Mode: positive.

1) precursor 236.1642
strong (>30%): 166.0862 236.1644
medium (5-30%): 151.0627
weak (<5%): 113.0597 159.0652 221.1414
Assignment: [M+H]+ of C14H21NO2; best candidate, uncertain: Padimate A, CCCCCOC(=O)c1ccc(N(C)C)cc1. Likely class: Benzene and substituted derivatives. (p = 0.63). Retention 5.4 min.
Ranked candidates for C14H21NO2 [M+H]+: Padimate A, CCCCCOC(=O)c1ccc(N(C)C)cc1 78% | 3-methylbutyl 3-(dimethylamino)benzoate, CC(C)CCOC(=O)c1cccc(N(C)C)c1 4% | none of these 18%
Fragment ions: 151.0627 C8H9NO2+• | 166.0862 C9H12NO2+ (C5H10 lost) | 236.1644 C14H22NO2+ precursor

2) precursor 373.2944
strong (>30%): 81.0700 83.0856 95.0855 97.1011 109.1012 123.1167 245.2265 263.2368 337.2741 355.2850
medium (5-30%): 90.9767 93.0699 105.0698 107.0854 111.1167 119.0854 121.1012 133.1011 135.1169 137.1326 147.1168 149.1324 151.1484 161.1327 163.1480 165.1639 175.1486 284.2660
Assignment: Tentatively the lipid MG 18:1;O (C21H40O5, [M+H]+). (p = 0.69). Retention 5.5 min.
Fragment ions: 81.0700 C6H9+ | 83.0856 C6H11+ | 93.0699 C7H9+ | 95.0855 C7H11+ | 97.1011 C7H13+ | 105.0698 C8H9+ | 107.0854 C8H11+ | 109.1012 C8H13+ | 111.1167 C8H15+ | 119.0854 C9H11+ | 121.1012 C9H13+ | 123.1167 C9H15+ | 133.1011 C10H13+ | 135.1169 C10H15+ | 137.1326 C10H17+ | 147.1168 C11H15+ | 149.1324 C11H17+ | 151.1484 C11H19+ | 161.1327 C12H17+ | 163.1480 C12H19+ | 165.1639 C12H21+ | 175.1486 C13H19+ (C8H22O5 lost) | 245.2265 C18H29+ (C3H12O5 lost) | 263.2368 C18H31O+ (C3H10O4 lost) | 337.2741 C21H37O3+ (2 H2O lost) | 355.2850 C21H39O4+ (H2O lost)

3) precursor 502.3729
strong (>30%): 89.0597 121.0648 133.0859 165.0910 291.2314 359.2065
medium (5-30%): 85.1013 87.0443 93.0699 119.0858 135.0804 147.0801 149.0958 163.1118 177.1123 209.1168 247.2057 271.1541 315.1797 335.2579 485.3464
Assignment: [M+NH4]+ of C27H48O7; a weak lead is CCCCCCCCCc1ccc(OCCOCCOCCOCCOCCOCCO)cc1 or something close to it. Likely class: Benzene and substituted derivatives. (p = 0.51). Retention 5.6 min.
Ranked candidates for C27H48O7 [M+NH4]+: CCCCCCC(C)(C)c1ccc(OCCOCCOCCOCCOCCOCCO)cc1 21% | CCCCCCCCCc1ccc(OCCOCCOCCOCCOCCOCCO)cc1 14% | none of these 65%
Fragment ions: 85.1013 C6H13+ | 87.0443 C4H7O2+ | 93.0699 C7H9+ | 119.0858 C9H11+ | 121.0648 C8H9O+ | 135.0804 C9H11O+ | 147.0801 C10H11O+ | 149.0958 C10H13O+ | 163.1118 C11H15O+ | 165.0910 C10H13O2+ | 209.1168 C12H17O3+ | 247.2057 C17H27O+ | 271.1541 C14H23O5+ | 315.1797 C16H27O6+ (C11H25NO lost) | 359.2065 C18H31O7+ (C9H21N lost) | 485.3464 C27H49O7+ (NH3 lost)

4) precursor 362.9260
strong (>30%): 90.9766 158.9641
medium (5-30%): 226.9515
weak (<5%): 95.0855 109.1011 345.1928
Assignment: Likely inorganic or metal-containing ion. (p = 0.80). Retention 5.5 min.

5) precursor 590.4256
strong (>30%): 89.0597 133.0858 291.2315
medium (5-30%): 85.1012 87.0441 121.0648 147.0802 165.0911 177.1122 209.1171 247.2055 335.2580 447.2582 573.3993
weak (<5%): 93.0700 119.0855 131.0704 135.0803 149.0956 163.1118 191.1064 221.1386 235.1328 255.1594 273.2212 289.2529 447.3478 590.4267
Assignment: [M+NH4]+ of C31H56O9; a weak lead is CCCCCCCCCc1ccc(OCCOCCOCCOCCOCCOCCOCCOCCO)cc1 or something close to it. Likely class: Phenol ethers. (p = 0.52). Retention 5.6 min.
Ranked candidates for C31H56O9 [M+NH4]+: CCCCCCCCCc1ccc(OCCOCCOCCOCCOCCOCCOCCOCCO)cc1 30% | CCCCCCC(C)(C)c1ccc(OCCOCCOCCOCCOCCOCCOCCOCCO)cc1 20% | none of these 50%
Fragment ions: 85.1012 C6H13+ | 87.0441 C4H7O2+ | 121.0648 C8H9O+ | 135.0803 C9H11O+ | 147.0802 C10H11O+ | 149.0956 C10H13O+ | 165.0911 C10H13O2+ | 209.1171 C12H17O3+ | 247.2055 C17H27O+ | 291.2315 C19H31O2+ | 447.2582 C22H39O9+ (C9H21N lost) | 573.3993 C31H57O9+ (NH3 lost) | 590.4267 C31H60NO9+ precursor

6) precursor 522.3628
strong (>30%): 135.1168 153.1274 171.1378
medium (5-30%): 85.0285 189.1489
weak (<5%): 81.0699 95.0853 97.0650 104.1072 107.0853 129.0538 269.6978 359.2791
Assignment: [M+NH4]+ of C26H48O9; probably Rha-C10-C10, CCCCCCCC(CC(=O)O)OC(=O)CC(CCCCCCC)OC1OC(C)C(O)C(O)C1O or a near isomer. Likely class: Fatty Acyls. (p = 0.76). Retention 5.5 min.
Ranked candidates for C26H48O9 [M+NH4]+: Rha-C10-C10, CCCCCCCC(CC(=O)O)OC(=O)CC(CCCCCCC)OC1OC(C)C(O)C(O)C1O 76% | none of these 24%
Fragment ions: 85.0285 C4H5O2+ | 135.1168 C10H15+ | 153.1274 C10H17O+ | 171.1378 C10H19O2+ | 189.1489 C10H21O3+

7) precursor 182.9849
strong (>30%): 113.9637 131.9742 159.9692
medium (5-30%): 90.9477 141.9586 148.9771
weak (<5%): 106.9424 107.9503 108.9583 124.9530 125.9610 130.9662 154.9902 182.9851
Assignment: Likely inorganic or metal-containing ion. (p = 0.80). Retention 5.3 min.

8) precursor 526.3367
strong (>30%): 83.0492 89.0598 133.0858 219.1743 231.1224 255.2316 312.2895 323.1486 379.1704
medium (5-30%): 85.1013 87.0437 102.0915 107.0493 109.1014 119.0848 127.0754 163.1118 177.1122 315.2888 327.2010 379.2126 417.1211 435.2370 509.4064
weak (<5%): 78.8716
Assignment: Tentative composition C28H48NO8+. A better scan would help confirm this. (p = 0.78). Retention 5.7 min.
Fragment ions: 83.0492 C5H7O+ | 85.1013 C6H13+ | 87.0437 C4H7O2+ | 107.0493 C7H7O+ | 109.1014 C8H13+ | 119.0848 C9H11+ | 127.0754 C7H11O2+ | 163.1118 C11H15O+ | 219.1743 C15H23O+ | 231.1224 C11H19O5+ | 255.2316 C16H31O2+ | 312.2895 C19H38NO2+ | 315.2888 C19H39O3+ | 323.1486 C17H23O6+ | 327.2010 C14H31O8+ (C14H17N lost) | 379.2126 C21H31O6+ (C7H17NO2 lost)

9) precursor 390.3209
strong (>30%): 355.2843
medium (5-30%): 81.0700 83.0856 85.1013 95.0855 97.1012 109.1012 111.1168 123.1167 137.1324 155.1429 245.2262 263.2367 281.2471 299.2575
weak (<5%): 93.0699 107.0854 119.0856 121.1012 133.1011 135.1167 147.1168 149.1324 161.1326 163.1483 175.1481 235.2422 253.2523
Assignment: Likely the lipid MG 18:1;O (C21H40O5, [M+NH4]+). (p = 0.74). Retention 5.5 min.
Fragment ions: 81.0700 C6H9+ | 83.0856 C6H11+ | 85.1013 C6H13+ | 95.0855 C7H11+ | 97.1012 C7H13+ | 109.1012 C8H13+ | 111.1168 C8H15+ | 123.1167 C9H15+ | 133.1011 C10H13+ | 137.1324 C10H17+ | 155.1429 C10H19O+ | 161.1326 C12H17+ | 245.2262 C18H29+ (C3H15NO5 lost) | 253.2523 C17H33O+ (C4H11NO4 lost) | 263.2367 C18H31O+ (C3H13NO4 lost) | 281.2471 C18H33O2+ (C3H11NO3 lost) | 299.2575 C18H35O3+ (C3H9NO2 lost) | 355.2843 C21H39O4+ (H2O + NH3 lost)

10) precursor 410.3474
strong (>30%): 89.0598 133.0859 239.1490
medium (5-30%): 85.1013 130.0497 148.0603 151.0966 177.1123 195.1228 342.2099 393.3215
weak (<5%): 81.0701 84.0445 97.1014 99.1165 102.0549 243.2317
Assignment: [M+NH4]+ of C21H44O6; a weak lead is 2-[2-[2-[2-(2-undecoxyethoxy)ethoxy]ethoxy]ethoxy]ethanol, CCCCCCCCCCCOCCOCCOCCOCCOCCO or something close to it. Likely class: Organooxygen compounds. (p = 0.65). Retention 5.5 min.
Ranked candidates for C21H44O6 [M+NH4]+: 2-[2-[2-[2-(2-undecoxyethoxy)ethoxy]ethoxy]ethoxy]ethanol, CCCCCCCCCCCOCCOCCOCCOCCOCCO 65% | CC(C)CCCCCCCCOCCOCCOCCOCCOCCO 5% | none of these 30%
Fragment ions: 85.1013 C6H13+ | 151.0966 C6H15O4+ | 195.1228 C8H19O5+ | 239.1490 C10H23O6+ (C11H25N lost) | 393.3215 C21H45O6+ (NH3 lost)

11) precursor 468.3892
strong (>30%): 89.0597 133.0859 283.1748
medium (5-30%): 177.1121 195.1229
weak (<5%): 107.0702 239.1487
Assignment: Ion C24H54NO7+, likely [M+NH4]+ of C24H50O7; structure open. Likely class: Organooxygen compounds. (p = 0.84). Retention 5.7 min.
Ranked candidates for C24H50O7 [M+NH4]+: Hexaethylene glycol monododecyl ether, CCCCCCCCCCCCOCCOCCOCCOCCOCCOCCO 38% | CCCCCCCCCCC(C)OCCOCCOCCOCCOCCOCCO (in silico) 5% | none of these 57%
Fragment ions: 195.1229 C8H19O5+ | 239.1487 C10H23O6+ | 283.1748 C12H27O7+ (C12H27N lost)

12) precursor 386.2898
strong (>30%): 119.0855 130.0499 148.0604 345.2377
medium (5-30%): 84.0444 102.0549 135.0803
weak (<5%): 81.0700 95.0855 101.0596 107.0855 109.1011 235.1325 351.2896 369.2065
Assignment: [M+H]+ of C21H39NO5; a weak lead is N-Palmitoyl glutamic acid, CCCCCCCCCCCCCCCC(=O)NC(CCC(=O)O)C(=O)O or something close to it. Likely class: Carboxylic acids and derivatives. (p = 0.65). Retention 5.6 min.
Ranked candidates for C21H39NO5 [M+H]+: N-Palmitoyl glutamic acid, CCCCCCCCCCCCCCCC(=O)NC(CCC(=O)O)C(=O)O 65% | none of these 35%
Fragment ions: 84.0444 C4H6NO+ | 102.0549 C4H8NO2+ | 107.0855 C8H11+ | 119.0855 C9H11+ | 130.0499 C5H8NO3+ | 135.0803 C9H11O+ | 148.0604 C5H10NO4+

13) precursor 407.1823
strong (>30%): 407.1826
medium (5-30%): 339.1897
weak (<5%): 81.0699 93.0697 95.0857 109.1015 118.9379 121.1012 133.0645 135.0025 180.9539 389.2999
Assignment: Low-mass fragments fit 121.1012 C9H13+, 109.1015 C8H13+, 95.0857 C7H11+, 93.0697 C7H9+, 81.0699 C6H9+. No formula scored well. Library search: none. Retention 5.4 min.

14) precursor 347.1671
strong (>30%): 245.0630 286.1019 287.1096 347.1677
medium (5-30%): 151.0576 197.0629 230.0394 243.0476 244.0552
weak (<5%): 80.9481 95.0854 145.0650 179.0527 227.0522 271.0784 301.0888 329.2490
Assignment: Ranked ion formulas (unconfirmed): C20H27O3S+ 0.24. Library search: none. Retention 5.5 min.

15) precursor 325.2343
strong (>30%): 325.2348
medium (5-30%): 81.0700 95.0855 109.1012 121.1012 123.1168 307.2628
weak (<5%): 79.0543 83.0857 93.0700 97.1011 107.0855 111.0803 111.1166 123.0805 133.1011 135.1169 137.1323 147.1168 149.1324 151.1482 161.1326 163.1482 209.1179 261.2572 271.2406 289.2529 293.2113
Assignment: Low-mass fragments fit 123.1168 C9H15+, 123.0805 C8H11O+, 121.1012 C9H13+, 111.1166 C8H15+, 109.1012 C8H13+, 107.0855 C8H11+, 97.1011 C7H13+, 95.0855 C7H11+, 93.0700 C7H9+, 83.0857 C6H11+, 81.0700 C6H9+, 79.0543 C6H7+. No formula scored well. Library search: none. Retention 5.7 min.

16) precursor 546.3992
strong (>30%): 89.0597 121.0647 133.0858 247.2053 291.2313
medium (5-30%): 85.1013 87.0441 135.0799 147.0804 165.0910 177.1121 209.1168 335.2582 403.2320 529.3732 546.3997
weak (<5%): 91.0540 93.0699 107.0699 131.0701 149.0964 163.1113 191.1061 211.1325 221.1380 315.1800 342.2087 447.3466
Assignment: [M+NH4]+ of C29H52O8; a weak lead is CCCCCCCCCc1ccc(OCCOCCOCCOCCOCCOCCOCCO)cc1 or something close to it. Likely class: Benzene and substituted derivatives. (p = 0.52). Retention 5.6 min.
Ranked candidates for C29H52O8 [M+NH4]+: CCCCCCCCCc1ccc(OCCOCCOCCOCCOCCOCCOCCO)cc1 22% | CCCCCCC(C)(C)c1ccc(OCCOCCOCCOCCOCCOCCOCCO)cc1 18% | none of these 60%
Fragment ions: 85.1013 C6H13+ | 87.0441 C4H7O2+ | 93.0699 C7H9+ | 121.0647 C8H9O+ | 135.0799 C9H11O+ | 147.0804 C10H11O+ | 149.0964 C10H13O+ | 163.1113 C11H15O+ | 165.0910 C10H13O2+ | 191.1061 C12H15O2+ | 209.1168 C12H17O3+ | 247.2053 C17H27O+ | 291.2313 C19H31O2+ | 315.1800 C16H27O6+ | 403.2320 C20H35O8+ (C9H21N lost) | 529.3732 C29H53O8+ (NH3 lost) | 546.3997 C29H56NO8+ precursor

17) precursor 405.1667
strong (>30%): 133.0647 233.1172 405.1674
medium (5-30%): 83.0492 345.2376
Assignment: Tentative composition C23H26NaO5+. A better scan would help confirm this. (p = 0.62). Retention 5.6 min.
Ranked candidates for C23H26O5 [M+Na]+: COc1ccc(C2CC(=O)c3c(OC)cc(OC)c(CC=C(C)C)c3O2)cc1 11% | none of these 89%
Fragment ions: 83.0492 C5H7O+ | 133.0647 C9H9O+ | 233.1172 C14H17O3+ (C9H9NaO2 lost) | 405.1674 C23H26NaO5+ precursor

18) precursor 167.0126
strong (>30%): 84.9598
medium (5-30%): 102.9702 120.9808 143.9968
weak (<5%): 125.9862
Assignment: Likely inorganic or metal-containing ion. (p = 0.80). Retention 5.6 min.

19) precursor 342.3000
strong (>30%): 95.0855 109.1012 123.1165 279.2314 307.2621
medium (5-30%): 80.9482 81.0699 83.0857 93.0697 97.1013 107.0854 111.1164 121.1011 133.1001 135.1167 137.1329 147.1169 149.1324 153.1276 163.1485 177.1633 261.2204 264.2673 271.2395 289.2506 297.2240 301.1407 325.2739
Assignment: Ion C20H40NO3+, likely [M+NH4]+ of C20H36O3; structure open. (p = 0.88). Retention 5.6 min.
Fragment ions: 81.0699 C6H9+ | 83.0857 C6H11+ | 93.0697 C7H9+ | 95.0855 C7H11+ | 97.1013 C7H13+ | 107.0854 C8H11+ | 109.1012 C8H13+ | 111.1164 C8H15+ | 121.1011 C9H13+ | 123.1165 C9H15+ | 133.1001 C10H13+ | 135.1167 C10H15+ | 137.1329 C10H17+ | 147.1169 C11H15+ (C9H25NO3 lost) | 149.1324 C11H17+ (C9H23NO3 lost) | 153.1276 C10H17O+ (C10H23NO2 lost) | 163.1485 C12H19+ (C8H21NO3 lost) | 177.1633 C13H21+ (C7H19NO3 lost) | 261.2204 C18H29O+ (C2H11NO2 lost) | 264.2673 C18H34N+ (C2H6O3 lost) | 279.2314 C18H31O2+ (C2H9NO lost) | 307.2621 C20H35O2+ (H2O + NH3 lost) | 325.2739 C20H37O3+ (NH3 lost)

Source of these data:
Organism or sample type: Homo sapiens
Mass spectrometer: Q Exactive
Extract: methanol-water (1:1)
Material: tooth powder
Method: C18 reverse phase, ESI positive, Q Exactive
Clinical group: no disease reported
Dataset: phase2 1000 teeth
Keywords: Teeth, Stains
